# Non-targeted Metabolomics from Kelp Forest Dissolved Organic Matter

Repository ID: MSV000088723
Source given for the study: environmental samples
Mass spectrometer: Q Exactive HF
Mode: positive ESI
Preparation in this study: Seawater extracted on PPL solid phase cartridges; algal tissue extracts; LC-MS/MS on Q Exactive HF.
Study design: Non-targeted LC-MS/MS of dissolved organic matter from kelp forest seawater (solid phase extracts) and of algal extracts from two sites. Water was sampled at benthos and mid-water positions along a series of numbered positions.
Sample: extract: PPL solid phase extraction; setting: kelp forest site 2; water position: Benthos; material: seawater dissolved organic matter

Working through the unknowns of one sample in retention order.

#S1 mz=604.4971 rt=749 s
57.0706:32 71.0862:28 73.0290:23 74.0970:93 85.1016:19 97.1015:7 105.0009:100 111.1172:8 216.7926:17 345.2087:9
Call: Best ion formula, uncertain: C34H70NO5S+.
Peak assignments: m/z 111.1172 C8H15+; m/z 105.0009 C3H5O2S+; m/z 97.1015 C7H13+; m/z 85.1016 C6H13+; m/z 73.0290 C3H5O2+; m/z 71.0862 C5H11+; m/z 57.0706 C4H9+

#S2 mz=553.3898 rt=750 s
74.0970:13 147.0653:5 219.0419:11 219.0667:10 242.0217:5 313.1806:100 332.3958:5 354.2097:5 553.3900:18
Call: Ion formula C30H58NaO5S+; adduct and structure open. Another ion of the same compound would help confirm this.

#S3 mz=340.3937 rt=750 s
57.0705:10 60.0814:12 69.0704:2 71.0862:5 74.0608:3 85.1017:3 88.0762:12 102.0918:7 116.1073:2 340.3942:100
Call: Best ion formula, uncertain: C23H50N+. This scan alone may not settle the call.
Peak assignments: m/z 340.3942 C23H50N+ precursor; m/z 85.1017 C6H13+; m/z 71.0862 C5H11+; m/z 69.0704 C5H9+; m/z 60.0814 C3H10N+; m/z 57.0705 C4H9+

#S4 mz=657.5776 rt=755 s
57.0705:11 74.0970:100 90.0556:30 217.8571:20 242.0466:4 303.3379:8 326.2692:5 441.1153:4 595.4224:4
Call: Fragments with one fitting formula: 90.0556 C3H8NO2+, 74.0970 C4H12N+, 57.0705 C4H9+. Formula candidates: C38H77N2O6+ (score 0.40, explains 61%). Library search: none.

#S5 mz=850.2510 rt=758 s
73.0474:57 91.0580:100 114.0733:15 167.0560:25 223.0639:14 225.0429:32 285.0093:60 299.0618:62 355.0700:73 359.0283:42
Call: Reads as siloxane background ion.

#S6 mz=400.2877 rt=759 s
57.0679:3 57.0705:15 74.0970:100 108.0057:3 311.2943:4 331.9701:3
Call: Fragments with one fitting formula: 74.0970 C4H12N+. Formula candidates: C22H42NO3S+ (score 0.43, explains 47%). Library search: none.

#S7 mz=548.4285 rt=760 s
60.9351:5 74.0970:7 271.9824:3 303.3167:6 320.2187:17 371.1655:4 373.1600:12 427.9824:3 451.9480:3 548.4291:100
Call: Ion formula C31H59NNaO5+; adduct and structure open. Another ion of the same compound would help confirm this.

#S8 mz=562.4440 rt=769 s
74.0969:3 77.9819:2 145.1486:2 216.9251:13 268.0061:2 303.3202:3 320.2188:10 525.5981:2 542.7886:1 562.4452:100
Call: Ion formula C32H61NNaO5+; adduct and structure open. Another ion of the same compound would help confirm this.

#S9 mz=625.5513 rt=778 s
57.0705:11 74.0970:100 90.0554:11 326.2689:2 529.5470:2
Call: Formula candidates: C37H73N2O5+ (score 0.85, explains 67%). Top candidate: [M+H]+ of C37H72N2O5. If C37H73N2O5+: fragment formulas: 90.0554 C3H8NO2+, 74.0970 C4H12N+, 57.0705 C4H9+. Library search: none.

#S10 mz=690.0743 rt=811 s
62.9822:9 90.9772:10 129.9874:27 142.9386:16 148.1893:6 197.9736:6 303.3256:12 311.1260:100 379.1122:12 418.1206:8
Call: No confident formula. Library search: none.

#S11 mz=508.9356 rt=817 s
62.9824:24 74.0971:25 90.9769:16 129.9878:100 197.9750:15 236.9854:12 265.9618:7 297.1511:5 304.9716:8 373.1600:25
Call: Reads as inorganic or metal-containing ion.

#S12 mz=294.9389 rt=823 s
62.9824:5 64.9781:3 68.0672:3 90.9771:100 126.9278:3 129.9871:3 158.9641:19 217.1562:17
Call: Reads as inorganic or metal-containing ion.

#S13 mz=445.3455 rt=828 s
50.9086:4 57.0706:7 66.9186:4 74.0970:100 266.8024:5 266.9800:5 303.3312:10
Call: Fragments with one fitting formula: 74.0970 C4H12N+. Formula candidates: C24H49N2O3S+ (score 0.08, explains 41%). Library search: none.

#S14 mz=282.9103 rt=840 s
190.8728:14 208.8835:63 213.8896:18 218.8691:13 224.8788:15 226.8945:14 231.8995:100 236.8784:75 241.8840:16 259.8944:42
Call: Reads as inorganic or metal-containing ion.

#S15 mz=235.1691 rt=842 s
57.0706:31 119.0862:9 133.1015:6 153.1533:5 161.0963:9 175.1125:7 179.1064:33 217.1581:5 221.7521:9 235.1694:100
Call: Likely formula C15H22O2 ([M+H]+, ion C15H23O2+). Likely class: Prenol lipids.
Peak assignments: m/z 235.1694 C15H23O2+ precursor; m/z 179.1064 C11H15O2+; m/z 175.1125 C12H15O+; m/z 161.0963 C11H13O+; m/z 133.1015 C10H13+; m/z 119.0862 C9H11+; m/z 57.0706 C4H9+
Candidates for C15H22O2 [M+H]+, with the chance of each: 3,5-Ditert-butyl-4-hydroxybenzaldehyde, CC(C)(C)c1cc(C=O)cc(C(C)(C)C)c1O: 0.11; CC1=CC(=O)CC(C)(C)C1(O)C#CC(C)(C)C: 0.04; none of these: 0.85

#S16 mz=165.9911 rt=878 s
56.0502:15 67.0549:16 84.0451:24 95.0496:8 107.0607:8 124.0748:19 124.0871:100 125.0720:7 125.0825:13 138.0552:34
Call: No confident formula. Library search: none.

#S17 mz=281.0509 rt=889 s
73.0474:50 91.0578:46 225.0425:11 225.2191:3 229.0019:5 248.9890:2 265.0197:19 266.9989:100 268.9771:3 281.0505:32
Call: Reads as siloxane background ion.

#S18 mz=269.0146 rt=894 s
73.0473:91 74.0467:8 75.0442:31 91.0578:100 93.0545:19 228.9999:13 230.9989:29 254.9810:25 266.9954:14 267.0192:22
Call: No confident formula. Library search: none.

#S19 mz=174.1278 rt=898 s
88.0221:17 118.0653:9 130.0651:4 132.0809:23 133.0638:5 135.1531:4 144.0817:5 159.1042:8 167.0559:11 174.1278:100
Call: Tentatively 2,2,4-Trimethyl-1,2-dihydroquinoline, CC1=CC(C)(C)Nc2ccccc21 (C12H15N, [M+H]+).
Peak assignments: m/z 174.1278 C12H16N+ precursor; m/z 159.1042 C11H13N+•; m/z 144.0817 C10H10N+; m/z 132.0809 C9H10N+; m/z 130.0651 C9H8N+; m/z 118.0653 C8H8N+
Candidates for C12H15N [M+H]+, with the chance of each: 2,2,4-Trimethyl-1,2-dihydroquinoline, CC1=CC(C)(C)Nc2ccccc21: 0.59; none of these: 0.41

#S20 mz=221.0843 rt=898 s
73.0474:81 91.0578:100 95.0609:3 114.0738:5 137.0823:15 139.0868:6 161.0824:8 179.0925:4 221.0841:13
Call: Reads as metal adduct ion.

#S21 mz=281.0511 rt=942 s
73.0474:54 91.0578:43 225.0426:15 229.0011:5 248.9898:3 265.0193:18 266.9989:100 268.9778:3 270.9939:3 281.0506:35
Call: Reads as siloxane background ion.

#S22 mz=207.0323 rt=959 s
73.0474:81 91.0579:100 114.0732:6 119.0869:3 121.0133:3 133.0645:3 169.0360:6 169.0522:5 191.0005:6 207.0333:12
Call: Reads as metal adduct ion.

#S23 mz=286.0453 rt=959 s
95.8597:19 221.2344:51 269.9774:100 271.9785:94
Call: Reads as inorganic or metal-containing ion.
